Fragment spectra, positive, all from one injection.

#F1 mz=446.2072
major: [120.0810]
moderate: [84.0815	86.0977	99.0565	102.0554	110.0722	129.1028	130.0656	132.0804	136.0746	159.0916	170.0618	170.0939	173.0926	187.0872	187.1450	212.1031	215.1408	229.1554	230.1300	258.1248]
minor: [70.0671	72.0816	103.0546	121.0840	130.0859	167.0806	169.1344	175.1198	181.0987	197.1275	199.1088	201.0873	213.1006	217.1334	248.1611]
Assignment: By mass alone: 169.1344 C9H17N2O+, 159.0916 C10H11N2+, 132.0804 C9H10N+, 130.0656 C9H8N+, 103.0546 C8H7+, 102.0554 C4H8NO2+, 84.0815 C5H10N+, 72.0816 C4H10N+. Ranked ion formulas (unconfirmed): C26H28N3O4+ (score 0.09, explains 83%). Elutes at 3.4 min.

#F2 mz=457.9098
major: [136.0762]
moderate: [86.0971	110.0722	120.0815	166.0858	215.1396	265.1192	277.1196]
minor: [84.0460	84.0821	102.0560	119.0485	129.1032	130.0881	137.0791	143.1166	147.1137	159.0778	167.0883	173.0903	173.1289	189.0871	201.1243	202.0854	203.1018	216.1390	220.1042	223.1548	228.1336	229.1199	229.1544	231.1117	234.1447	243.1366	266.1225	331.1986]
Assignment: By mass alone: 136.0762 C8H10NO+, 102.0560 C4H8NO2+, 86.0971 C5H12N+. Elutes at 3.2 min.

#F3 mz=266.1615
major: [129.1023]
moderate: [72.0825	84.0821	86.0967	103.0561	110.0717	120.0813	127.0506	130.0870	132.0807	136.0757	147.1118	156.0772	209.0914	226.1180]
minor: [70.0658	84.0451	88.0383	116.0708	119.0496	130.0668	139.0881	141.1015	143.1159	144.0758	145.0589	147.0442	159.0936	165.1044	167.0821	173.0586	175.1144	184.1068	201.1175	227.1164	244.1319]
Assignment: Neutral losses: C6H12O6 to 86.0967. By mass alone: 132.0807 C9H10N+, 130.0870 C6H12NO2+, 127.0506 C5H7N2O2+, 116.0708 C5H10NO2+, 86.0967 C5H12N+, 70.0658 C4H8N+. Elutes at 2.8 min.

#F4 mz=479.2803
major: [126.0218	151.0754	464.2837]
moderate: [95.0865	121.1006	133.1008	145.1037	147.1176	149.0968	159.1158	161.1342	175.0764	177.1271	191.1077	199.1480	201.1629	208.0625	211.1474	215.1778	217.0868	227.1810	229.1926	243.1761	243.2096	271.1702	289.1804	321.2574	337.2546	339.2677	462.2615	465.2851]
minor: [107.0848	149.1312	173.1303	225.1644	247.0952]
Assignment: By mass alone: 149.0968 C10H13O+, 147.1176 C11H15+, 133.1008 C10H13+, 121.1006 C9H13+, 95.0865 C7H11+. Elutes at 4.5 min.

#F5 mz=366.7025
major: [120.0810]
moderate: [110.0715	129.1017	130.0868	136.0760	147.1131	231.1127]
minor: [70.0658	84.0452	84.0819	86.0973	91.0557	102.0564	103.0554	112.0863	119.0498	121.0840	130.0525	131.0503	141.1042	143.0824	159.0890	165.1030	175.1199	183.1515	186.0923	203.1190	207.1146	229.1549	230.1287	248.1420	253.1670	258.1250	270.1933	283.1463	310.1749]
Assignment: By mass alone: 147.1131 C6H15N2O2+, 130.0868 C6H12NO2+, 103.0554 C8H7+, 86.0973 C5H12N+. Elutes at 3.6 min.

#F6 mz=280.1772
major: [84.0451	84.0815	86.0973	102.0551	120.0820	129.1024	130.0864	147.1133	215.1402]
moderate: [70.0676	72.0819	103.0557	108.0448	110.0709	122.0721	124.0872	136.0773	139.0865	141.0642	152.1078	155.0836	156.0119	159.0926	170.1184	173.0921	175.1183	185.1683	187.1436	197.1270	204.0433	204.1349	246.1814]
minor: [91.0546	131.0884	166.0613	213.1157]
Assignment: By mass alone: 147.1133 C6H15N2O2+, 110.0709 C5H8N3+, 102.0551 C4H8NO2+, 91.0546 C7H7+, 86.0973 C5H12N+, 84.0815 C5H10N+. Ranked ion formulas (unconfirmed): C13H22N5O2+ (score 0.10, explains 76%). Elutes at 2.7 min.

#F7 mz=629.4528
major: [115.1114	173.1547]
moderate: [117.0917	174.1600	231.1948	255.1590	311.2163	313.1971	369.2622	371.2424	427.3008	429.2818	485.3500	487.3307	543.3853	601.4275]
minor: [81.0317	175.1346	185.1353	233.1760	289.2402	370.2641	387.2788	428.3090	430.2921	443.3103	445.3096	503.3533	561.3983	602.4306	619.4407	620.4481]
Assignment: By mass alone: 173.1547 C10H21O2+, 117.0917 C6H13O2+. Elutes at 10.0 min.

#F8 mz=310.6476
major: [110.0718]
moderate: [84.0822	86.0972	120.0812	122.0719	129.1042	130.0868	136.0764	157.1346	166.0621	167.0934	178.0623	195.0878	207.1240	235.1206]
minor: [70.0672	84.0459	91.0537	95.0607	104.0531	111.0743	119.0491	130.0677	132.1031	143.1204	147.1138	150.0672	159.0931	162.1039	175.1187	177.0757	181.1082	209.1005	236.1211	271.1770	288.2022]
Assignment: By mass alone: 95.0607 C5H7N2+, 91.0537 C7H7+, 86.0972 C5H12N+. Elutes at 3.5 min.

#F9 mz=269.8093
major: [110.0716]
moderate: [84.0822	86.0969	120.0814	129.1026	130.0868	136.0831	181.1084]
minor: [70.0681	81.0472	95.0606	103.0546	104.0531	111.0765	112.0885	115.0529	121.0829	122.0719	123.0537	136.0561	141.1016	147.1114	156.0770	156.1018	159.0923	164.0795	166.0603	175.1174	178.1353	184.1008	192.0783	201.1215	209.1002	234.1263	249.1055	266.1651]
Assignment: No annotation. Elutes at 3.3 min.

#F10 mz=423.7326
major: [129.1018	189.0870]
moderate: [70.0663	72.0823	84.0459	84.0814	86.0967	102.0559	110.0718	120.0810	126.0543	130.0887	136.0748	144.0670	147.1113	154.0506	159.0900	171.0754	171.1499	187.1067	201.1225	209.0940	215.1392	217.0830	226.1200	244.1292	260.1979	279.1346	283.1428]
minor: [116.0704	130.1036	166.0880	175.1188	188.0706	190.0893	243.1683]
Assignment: By mass alone: 171.1499 C9H19N2O+, 154.0506 C7H8NO3+, 116.0704 C5H10NO2+, 102.0559 C4H8NO2+, 86.0967 C5H12N+, 84.0814 C5H10N+. Elutes at 3.2 min.

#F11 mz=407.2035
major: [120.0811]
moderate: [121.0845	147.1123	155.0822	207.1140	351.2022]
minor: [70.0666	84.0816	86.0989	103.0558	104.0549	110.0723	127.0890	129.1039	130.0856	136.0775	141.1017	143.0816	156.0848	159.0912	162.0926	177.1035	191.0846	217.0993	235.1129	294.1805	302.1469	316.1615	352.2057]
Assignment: By mass alone: 147.1123 C6H15N2O2+, 143.0816 C6H11N2O2+. Elutes at 3.8 min.

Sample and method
Organism or sample type: Mus musculus
Acquired on: impact
Preparation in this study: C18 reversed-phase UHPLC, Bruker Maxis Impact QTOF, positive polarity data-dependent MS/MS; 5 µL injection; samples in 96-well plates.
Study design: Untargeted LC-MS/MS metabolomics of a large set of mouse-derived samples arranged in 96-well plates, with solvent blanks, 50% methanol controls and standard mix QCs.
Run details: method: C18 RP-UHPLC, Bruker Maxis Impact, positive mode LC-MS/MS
